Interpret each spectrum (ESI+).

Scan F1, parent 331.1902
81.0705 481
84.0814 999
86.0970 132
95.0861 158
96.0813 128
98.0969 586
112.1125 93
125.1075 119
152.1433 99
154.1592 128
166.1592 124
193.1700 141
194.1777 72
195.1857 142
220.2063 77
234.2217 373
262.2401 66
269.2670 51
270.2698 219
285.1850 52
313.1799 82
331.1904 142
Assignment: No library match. No confident formula. Low-mass fragments fit 98.0969 C6H12N+, 84.0814 C5H10N+, 81.0705 C6H9+. Often a marker: 84.0814 (lysine or pipecolate immonium); isomers are possible. It comes off at 9.7 min.

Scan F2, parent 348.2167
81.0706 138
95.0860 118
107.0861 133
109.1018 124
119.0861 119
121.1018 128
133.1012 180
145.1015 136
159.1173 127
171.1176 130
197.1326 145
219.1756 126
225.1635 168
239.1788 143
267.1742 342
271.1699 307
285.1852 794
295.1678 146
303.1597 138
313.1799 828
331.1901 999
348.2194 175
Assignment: Assigned ions: 313.1799 C20H25O3+, 285.1852 C19H25O2+, 271.1699 C18H23O2+, 197.1326 C15H17+. Ion C20H30NO4+, likely [M+NH4]+ of C20H26O4; structure open. Confidence 0.97. It comes off at 9.7 min.

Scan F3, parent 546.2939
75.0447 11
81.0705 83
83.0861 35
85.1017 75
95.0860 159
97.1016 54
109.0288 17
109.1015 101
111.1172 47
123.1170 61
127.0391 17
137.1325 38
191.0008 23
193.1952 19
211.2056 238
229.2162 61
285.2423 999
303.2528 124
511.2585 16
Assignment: Composition C23H48NO11S+; not identified further. It comes off at 9.7 min.

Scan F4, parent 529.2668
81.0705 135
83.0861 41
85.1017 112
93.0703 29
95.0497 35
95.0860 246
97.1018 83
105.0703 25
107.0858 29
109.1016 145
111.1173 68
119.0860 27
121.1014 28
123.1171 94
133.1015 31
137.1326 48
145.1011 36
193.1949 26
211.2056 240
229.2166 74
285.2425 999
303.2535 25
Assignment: Assigned ions: 285.2425 C17H33O3+, 211.2056 C14H27O+, 95.0860 C7H11+. Likely the lipid SQMG 14:0 (C23H44O11S, [M+H]+). Confidence 0.82. It comes off at 9.7 min.

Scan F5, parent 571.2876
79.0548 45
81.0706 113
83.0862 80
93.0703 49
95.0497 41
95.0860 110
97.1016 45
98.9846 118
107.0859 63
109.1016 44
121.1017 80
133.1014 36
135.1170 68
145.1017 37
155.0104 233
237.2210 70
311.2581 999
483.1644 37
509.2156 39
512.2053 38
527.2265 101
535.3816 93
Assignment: Fragment formulas: 311.2581 C19H35O3+, 155.0104 C3H8O5P+, 98.9846 H4O4P+, 81.0706 C6H9+. Tentatively the lipid LPI 16:1 (C25H47O12P, [M+H]+). Confidence 0.60. It comes off at 9.7 min.

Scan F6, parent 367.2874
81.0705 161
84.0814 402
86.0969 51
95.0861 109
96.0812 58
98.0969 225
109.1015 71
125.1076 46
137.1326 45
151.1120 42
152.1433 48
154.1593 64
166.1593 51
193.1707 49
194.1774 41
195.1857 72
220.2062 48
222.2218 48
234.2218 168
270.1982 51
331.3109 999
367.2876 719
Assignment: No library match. No confident formula. Losses from the precursor: HCl to 331.3109. Low-mass fragments fit 98.0969 C6H12N+, 84.0814 C5H10N+, 81.0705 C6H9+. Often a marker: 84.0814 (lysine or pipecolate immonium); isomers are possible. It comes off at 9.7 min.

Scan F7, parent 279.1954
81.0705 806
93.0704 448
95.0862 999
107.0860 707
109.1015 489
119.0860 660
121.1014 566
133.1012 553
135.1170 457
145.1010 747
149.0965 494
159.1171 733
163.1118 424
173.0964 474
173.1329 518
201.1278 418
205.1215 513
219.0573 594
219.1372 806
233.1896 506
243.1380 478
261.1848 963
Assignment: Composition C17H27O3+; not identified further. A better scan would help confirm this. Confidence 0.98. It comes off at 9.7 min.

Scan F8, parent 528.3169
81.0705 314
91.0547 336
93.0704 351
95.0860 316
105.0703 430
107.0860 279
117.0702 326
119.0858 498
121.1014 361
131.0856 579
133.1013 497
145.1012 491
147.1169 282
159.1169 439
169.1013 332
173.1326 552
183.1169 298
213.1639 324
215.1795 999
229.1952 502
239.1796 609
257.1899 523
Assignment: Ion formula probably C27H46NO9+. Confidence 0.60. It comes off at 9.7 min.

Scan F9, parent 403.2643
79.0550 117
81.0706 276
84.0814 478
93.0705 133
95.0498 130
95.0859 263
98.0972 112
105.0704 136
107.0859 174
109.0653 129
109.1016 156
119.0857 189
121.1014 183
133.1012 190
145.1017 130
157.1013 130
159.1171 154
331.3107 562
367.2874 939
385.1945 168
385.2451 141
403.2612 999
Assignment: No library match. No confident formula. Low-mass fragments fit 95.0859 C7H11+, 84.0814 C5H10N+, 81.0706 C6H9+. Often a marker: 84.0814 (lysine or pipecolate immonium); isomers are possible. It comes off at 9.7 min.

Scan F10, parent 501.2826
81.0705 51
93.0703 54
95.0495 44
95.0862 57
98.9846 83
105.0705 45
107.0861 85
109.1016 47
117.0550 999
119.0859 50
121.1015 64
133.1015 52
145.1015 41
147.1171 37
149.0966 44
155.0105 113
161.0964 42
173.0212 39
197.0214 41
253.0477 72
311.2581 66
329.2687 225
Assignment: Tentatively the lipid LPG 16:0;O (C22H45O10P, [M+H]+). Confidence 0.70. It comes off at 9.8 min.

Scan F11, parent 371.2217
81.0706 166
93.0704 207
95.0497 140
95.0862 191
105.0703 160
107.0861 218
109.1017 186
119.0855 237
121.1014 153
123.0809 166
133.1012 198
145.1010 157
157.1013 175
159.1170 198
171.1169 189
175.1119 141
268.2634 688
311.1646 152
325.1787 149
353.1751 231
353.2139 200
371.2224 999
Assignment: Composition C23H31O4+; not identified further. Confidence 1.00. It comes off at 9.8 min.

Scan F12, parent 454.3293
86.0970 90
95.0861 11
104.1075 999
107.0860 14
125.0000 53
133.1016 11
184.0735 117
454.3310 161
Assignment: Peaks explained: 184.0735 C5H15NO4P+, 125.0000 C2H6O4P+, 104.1075 C5H14NO+, 86.0970 C5H12N+. Likely the lipid LPC O-14:0 (C22H48NO6P, [M+H]+). Confidence 0.80. It comes off at 9.8 min.

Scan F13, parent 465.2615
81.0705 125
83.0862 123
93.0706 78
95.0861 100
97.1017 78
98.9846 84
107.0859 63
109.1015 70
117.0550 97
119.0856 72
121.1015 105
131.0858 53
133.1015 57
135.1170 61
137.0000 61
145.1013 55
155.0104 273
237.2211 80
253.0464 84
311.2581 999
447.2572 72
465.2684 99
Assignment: Ion formula probably C22H42O8P+. Confidence 0.81. It comes off at 9.9 min.

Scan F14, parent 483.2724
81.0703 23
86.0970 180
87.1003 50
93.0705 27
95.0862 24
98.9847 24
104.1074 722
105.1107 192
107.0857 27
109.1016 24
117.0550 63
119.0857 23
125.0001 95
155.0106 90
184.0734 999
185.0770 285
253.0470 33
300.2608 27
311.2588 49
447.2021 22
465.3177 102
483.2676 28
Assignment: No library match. No confident formula. Low-mass fragments fit 117.0550 C5H9O3+, 104.1074 C5H14NO+, 86.0970 C5H12N+. Often a marker: 104.1074 (choline); isomers are possible. It comes off at 9.9 min.

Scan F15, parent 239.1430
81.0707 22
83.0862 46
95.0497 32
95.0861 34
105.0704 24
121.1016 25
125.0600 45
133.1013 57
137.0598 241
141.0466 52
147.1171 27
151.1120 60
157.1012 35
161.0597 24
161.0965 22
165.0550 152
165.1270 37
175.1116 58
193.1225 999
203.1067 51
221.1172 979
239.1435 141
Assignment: Ion formula probably C17H19O+. A better scan would help confirm this. Some main peaks are unassigned, so the spectrum may be mixed. It comes off at 9.9 min.

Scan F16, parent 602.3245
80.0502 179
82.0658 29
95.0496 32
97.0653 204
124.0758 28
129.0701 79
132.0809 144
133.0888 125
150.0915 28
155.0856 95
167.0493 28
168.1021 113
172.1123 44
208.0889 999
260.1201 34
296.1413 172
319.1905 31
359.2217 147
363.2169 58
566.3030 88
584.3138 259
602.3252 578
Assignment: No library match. Tentative formulas, best first: C33H49NO7P+ 0.82; C35H44N3O6+ 0.08. The first would be C33H48NO7P as [M+H]+. Assuming C33H49NO7P+: peaks explained: 584.3138 C33H47NO6P+, 97.0653 C6H9O+, 80.0502 C5H6N+. It comes off at 9.9 min.

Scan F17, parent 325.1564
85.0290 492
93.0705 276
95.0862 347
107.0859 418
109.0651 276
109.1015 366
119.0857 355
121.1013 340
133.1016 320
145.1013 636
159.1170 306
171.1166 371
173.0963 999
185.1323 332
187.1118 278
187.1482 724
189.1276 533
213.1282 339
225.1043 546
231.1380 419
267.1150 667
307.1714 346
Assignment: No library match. Tentative formulas, best first: C18H26ClO3+ 0.16. Low-mass fragments fit 109.1015 C8H13+, 107.0859 C8H11+, 85.0290 C4H5O2+. It comes off at 9.9 min.

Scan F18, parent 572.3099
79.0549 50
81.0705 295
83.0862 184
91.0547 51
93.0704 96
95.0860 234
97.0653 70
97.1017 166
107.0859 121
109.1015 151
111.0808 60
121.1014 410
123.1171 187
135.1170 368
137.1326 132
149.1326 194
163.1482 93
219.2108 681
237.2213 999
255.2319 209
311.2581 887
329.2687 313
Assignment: Peaks explained: 311.2581 C19H35O3+, 237.2213 C16H29O+. Likely the lipid SQMG 16:1 (C25H46O11S, [M+NH4]+). Confidence 0.79. It comes off at 9.9 min.

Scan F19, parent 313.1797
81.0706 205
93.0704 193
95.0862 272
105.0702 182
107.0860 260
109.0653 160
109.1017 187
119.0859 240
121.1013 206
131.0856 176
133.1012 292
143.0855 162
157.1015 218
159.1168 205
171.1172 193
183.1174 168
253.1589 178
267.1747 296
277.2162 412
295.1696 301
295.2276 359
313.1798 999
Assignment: Composition C20H25O3+; not identified further. Confidence 1.00. It comes off at 9.9 min.

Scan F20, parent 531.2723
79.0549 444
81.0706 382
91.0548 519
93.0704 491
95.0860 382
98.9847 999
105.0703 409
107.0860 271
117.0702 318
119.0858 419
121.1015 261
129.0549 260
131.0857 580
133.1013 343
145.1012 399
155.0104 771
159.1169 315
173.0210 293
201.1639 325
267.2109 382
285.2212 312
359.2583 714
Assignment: Tentatively the lipid LPG 20:5 (C26H43O9P, [M+H]+). Confidence 0.59. It comes off at 9.9 min.

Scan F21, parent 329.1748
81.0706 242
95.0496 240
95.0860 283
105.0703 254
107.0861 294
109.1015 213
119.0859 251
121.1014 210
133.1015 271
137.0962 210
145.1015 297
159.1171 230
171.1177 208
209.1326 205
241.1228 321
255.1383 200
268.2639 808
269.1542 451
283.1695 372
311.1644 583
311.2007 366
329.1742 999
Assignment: Fragment formulas: 311.1644 C20H23O3+, 283.1695 C19H23O2+, 269.1542 C18H21O2+, 241.1228 C16H17O2+, 107.0861 C8H11+, 95.0860 C7H11+. Composition C20H25O4+; not identified further. Confidence 1.00. It comes off at 10.0 min.

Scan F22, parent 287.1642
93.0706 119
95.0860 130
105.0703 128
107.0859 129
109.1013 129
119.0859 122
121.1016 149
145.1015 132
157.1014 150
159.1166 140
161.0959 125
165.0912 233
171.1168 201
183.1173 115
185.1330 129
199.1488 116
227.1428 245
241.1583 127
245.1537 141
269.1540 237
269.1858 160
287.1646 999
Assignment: Fragment formulas: 269.1540 C18H21O2+, 245.1537 C16H21O2+, 171.1168 C13H15+, 165.0912 C10H13O2+, 159.1166 C12H15+, 121.1016 C9H13+. Composition C18H23O3+; not identified further. Confidence 1.00. It comes off at 10.0 min.

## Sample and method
Source given for the study: environmental samples
Instrument: Q Exactive
Preparation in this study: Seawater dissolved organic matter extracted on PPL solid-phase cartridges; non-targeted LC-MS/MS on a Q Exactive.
Sample metadata: material: seawater dissolved organic matter, PPL extract; setting: California Current Ecosystem, summer 2019; extract: PPL solid-phase extraction
Title: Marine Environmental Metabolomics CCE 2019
